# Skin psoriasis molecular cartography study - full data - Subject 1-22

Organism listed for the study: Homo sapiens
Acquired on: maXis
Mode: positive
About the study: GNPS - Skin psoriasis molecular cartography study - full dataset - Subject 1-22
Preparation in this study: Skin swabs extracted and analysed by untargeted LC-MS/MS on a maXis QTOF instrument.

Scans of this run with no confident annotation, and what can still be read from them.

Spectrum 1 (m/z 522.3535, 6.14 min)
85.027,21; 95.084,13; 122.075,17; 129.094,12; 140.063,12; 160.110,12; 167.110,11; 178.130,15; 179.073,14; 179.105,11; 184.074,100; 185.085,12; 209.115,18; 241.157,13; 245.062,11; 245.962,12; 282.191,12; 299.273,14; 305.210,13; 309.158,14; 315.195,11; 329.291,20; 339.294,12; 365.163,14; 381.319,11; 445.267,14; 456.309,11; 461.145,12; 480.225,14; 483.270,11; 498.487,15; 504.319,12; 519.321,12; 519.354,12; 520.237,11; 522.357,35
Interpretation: The ion is C26H53NO7P+. A better scan would help confirm this.

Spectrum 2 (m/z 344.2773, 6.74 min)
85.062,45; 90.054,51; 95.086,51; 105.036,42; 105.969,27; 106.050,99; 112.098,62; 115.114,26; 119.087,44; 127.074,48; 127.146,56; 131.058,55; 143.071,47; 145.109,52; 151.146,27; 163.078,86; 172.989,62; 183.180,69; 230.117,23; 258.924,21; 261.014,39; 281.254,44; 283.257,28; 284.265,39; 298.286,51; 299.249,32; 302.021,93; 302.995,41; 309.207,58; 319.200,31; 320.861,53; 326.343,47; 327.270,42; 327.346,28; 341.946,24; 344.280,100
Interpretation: Best ion formula, uncertain: C19H38NO4+. A better scan would help confirm this. Much of the strong signal is not assigned to this ion.

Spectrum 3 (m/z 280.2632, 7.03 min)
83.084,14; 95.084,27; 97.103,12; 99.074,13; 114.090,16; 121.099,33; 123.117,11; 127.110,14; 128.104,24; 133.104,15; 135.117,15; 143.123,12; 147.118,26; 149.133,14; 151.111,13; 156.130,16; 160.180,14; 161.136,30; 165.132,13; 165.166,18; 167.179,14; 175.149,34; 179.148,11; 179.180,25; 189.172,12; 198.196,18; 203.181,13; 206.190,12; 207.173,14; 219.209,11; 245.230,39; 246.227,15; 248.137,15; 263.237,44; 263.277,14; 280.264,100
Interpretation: Tentatively the lipid FA 18:2 amide (C18H33NO, [M+H]+).

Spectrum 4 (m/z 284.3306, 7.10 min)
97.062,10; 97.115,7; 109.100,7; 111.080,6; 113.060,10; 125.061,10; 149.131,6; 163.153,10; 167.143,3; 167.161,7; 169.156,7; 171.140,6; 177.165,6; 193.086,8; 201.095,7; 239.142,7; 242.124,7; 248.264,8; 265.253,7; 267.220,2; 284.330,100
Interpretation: No formula scored well. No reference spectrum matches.

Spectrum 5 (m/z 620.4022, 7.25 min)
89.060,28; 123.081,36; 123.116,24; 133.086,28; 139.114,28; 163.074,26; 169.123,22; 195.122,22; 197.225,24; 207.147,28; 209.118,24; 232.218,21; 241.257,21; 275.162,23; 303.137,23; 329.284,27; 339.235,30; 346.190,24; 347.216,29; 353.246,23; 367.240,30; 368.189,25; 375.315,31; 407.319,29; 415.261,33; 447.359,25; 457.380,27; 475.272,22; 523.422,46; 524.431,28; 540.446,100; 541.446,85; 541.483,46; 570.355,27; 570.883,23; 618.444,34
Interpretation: Mass differences fit SO3 to 540.446. Small ions: 169.123 C10H17O2+, 133.086 C6H13O3+, 123.116 C9H15+, 123.081 C8H11O+, 89.060 C4H9O2+. Commonly read as 133.086 (polyethylene glycol unit), 89.060 (polyethylene glycol unit), though other structures fit. No formula scored well. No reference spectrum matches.

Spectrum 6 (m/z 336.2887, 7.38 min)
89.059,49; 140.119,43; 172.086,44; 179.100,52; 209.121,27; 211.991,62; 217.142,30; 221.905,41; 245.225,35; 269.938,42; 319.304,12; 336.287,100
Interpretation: Best ion formula, uncertain: C19H39NNaO2+. Another ion of the same compound would help confirm this.

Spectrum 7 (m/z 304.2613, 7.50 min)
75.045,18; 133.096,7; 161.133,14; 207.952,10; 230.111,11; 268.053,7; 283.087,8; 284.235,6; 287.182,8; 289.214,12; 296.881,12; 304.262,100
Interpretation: Best ion formula, uncertain: C18H35NNaO+. Another ion of the same compound would help confirm this.

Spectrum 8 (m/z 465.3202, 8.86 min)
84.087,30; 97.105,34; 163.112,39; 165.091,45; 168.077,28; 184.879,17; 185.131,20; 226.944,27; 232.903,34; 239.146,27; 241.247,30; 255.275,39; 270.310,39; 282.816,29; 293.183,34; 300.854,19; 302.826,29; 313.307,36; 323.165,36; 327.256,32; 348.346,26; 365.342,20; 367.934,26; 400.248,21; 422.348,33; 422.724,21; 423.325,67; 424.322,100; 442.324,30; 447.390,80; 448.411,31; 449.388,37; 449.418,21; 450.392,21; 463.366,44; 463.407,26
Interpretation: Best ion formula, uncertain: C27H45O6+. Much of the strong signal is not assigned to this ion.

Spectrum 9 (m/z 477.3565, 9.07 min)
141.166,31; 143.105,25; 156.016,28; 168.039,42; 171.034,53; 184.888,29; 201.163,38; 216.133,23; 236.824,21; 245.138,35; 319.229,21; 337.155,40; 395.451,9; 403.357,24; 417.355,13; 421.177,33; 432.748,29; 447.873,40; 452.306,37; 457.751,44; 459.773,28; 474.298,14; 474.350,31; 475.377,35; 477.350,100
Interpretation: Mass differences fit C2H2O3 to 403.357. Small ions: 168.039 C6H6N3O3+. No formula scored well. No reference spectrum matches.

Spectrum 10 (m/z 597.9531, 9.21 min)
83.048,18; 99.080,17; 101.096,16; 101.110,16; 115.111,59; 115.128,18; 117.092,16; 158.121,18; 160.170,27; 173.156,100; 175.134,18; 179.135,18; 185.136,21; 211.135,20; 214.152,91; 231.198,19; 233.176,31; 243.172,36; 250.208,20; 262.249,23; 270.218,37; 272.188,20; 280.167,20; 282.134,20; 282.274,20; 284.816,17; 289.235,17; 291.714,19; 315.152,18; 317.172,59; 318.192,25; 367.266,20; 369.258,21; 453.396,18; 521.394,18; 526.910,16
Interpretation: Small ions: 160.170 C9H22NO+, 117.092 C6H13O2+. No formula scored well. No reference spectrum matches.

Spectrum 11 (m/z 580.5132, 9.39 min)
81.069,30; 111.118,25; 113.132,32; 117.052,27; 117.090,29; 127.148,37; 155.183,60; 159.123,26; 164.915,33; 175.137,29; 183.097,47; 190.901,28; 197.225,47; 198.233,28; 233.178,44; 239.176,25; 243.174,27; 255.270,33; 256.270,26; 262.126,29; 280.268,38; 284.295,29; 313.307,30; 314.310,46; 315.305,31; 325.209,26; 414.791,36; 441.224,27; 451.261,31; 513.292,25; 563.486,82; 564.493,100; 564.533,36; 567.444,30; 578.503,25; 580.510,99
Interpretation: Mass differences fit NH3 to 563.486. Small ions: 159.123 C6H15N4O+, 127.148 C9H19+, 113.132 C8H17+, 111.118 C8H15+. No formula scored well. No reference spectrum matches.

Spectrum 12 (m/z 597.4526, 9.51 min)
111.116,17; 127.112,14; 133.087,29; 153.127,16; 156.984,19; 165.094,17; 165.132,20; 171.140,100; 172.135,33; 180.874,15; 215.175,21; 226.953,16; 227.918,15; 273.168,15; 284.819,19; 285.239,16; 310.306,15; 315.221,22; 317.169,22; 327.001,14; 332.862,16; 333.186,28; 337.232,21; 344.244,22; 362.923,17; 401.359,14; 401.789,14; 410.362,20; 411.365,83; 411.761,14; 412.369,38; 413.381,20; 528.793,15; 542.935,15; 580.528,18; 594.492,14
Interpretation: Small ions: 127.112 C8H15O+, 111.116 C8H15+. No formula scored well. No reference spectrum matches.

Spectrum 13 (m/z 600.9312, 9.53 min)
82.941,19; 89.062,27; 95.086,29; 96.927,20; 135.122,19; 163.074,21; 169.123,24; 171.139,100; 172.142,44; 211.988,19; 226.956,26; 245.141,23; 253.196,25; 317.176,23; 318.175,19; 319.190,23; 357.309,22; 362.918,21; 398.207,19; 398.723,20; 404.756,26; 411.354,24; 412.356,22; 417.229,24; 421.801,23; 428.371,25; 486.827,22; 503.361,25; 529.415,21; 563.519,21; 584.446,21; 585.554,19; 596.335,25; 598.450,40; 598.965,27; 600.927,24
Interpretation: Small ions: 171.139 C10H19O2+, 169.123 C10H17O2+, 95.086 C7H11+. No formula scored well. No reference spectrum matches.

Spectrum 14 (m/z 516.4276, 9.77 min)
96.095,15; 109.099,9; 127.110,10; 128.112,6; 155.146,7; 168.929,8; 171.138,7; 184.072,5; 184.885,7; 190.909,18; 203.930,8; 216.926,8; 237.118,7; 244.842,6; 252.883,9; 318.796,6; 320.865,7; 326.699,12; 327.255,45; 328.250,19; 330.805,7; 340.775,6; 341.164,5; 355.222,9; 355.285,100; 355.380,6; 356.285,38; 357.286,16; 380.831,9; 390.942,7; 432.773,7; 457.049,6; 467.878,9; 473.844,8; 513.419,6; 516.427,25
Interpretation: Best ion formula, uncertain: C29H58NO6+. Likely class: Glycerolipids.
Annotated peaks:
- 516.427: precursor
- 355.285: C21H39O4+
- 328.250: C18H34NO4+
- 327.255: C19H35O4+
- 171.138: C10H19O2+

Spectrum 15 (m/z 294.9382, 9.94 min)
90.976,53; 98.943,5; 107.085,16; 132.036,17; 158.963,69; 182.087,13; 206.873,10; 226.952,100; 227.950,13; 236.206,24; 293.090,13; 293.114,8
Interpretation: Reads as inorganic or metal-containing ion.
